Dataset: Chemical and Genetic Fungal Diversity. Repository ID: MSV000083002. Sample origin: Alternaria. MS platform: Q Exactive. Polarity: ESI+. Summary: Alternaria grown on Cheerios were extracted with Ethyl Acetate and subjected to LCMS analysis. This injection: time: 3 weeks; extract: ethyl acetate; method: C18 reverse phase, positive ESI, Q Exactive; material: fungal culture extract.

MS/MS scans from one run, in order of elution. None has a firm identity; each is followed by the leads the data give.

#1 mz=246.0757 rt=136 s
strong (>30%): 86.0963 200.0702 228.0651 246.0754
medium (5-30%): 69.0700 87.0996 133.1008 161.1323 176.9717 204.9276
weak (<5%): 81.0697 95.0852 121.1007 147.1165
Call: C13H12NO4+; most likely C13H11NO4 as [M+H]+. No structure assigned. Estimated probability 0.73.
Annotated peaks: 200.0702 C12H10NO2+ (CH2O2 lost) | 228.0651 C13H10NO3+ (H2O lost) | 246.0754 C13H12NO4+ precursor

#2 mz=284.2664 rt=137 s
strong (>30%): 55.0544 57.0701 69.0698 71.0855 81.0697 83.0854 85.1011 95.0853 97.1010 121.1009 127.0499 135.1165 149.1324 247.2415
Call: By mass alone: 83.0854 C6H11+, 81.0697 C6H9+, 71.0855 C5H11+, 69.0698 C5H9+, 57.0701 C4H9+, 55.0544 C4H7+.

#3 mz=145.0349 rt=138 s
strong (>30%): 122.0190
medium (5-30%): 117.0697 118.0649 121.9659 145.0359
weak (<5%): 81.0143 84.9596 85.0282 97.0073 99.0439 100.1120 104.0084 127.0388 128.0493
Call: No confident match or formula.

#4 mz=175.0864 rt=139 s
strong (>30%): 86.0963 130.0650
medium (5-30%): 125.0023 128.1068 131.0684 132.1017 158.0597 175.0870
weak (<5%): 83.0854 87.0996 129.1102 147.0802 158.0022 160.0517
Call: [M+H]+ of C10H10N2O; best candidate, uncertain: indole-3-acetamide, NC(=O)Cc1c[nH]c2ccccc12. Likely class: Indoles and derivatives. Estimated probability 0.63.
Annotated peaks: 130.0650 C9H8N+ (CH3NO lost) | 158.0597 C10H8NO+ (NH3 lost) | 175.0870 C10H11N2O+ precursor
Chance of each structure for C10H10N2O [M+H]+: 0.63 indole-3-acetamide, NC(=O)Cc1c[nH]c2ccccc12 | 0.06 N-(1H-indol-3-ylmethyl)formamide, O=CNCc1c[nH]c2ccccc12 | 0.31 something else

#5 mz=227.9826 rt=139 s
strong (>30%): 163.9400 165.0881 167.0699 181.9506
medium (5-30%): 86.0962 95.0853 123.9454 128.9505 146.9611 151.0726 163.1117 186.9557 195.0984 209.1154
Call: Probably not a sample metabolite as such: iron adduct ion, FeC6H8N2O4+. Estimated probability 0.71.

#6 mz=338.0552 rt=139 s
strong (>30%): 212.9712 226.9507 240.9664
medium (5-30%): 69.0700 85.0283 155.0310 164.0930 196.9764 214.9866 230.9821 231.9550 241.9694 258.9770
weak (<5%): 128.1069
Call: Likely inorganic or metal-containing ion. Estimated probability 0.80.

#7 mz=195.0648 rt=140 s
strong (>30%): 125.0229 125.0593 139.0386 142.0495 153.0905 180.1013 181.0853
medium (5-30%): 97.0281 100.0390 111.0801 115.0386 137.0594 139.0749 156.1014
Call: C10H11O4+; most likely C10H10O4 as [M+H]+. No structure assigned. Estimated probability 0.80.
Annotated peaks: 97.0281 C5H5O2+ (C5H6O2 lost) | 111.0801 C7H11O+ (C3O3 lost) | 115.0386 C5H7O3+ (C5H4O lost) | 125.0229 C6H5O3+ (C4H6O lost) | 125.0593 C7H9O2+ (C3H2O2 lost) | 137.0594 C8H9O2+ (C2H2O2 lost) | 139.0386 C7H7O3+ (C3H4O lost) | 139.0749 C8H11O2+ (C2O2 lost)

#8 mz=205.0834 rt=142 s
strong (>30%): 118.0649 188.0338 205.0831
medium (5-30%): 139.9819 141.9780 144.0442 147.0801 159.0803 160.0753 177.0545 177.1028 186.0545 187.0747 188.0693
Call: Tentative composition C10H14NaO3+. This scan alone may not settle the call.
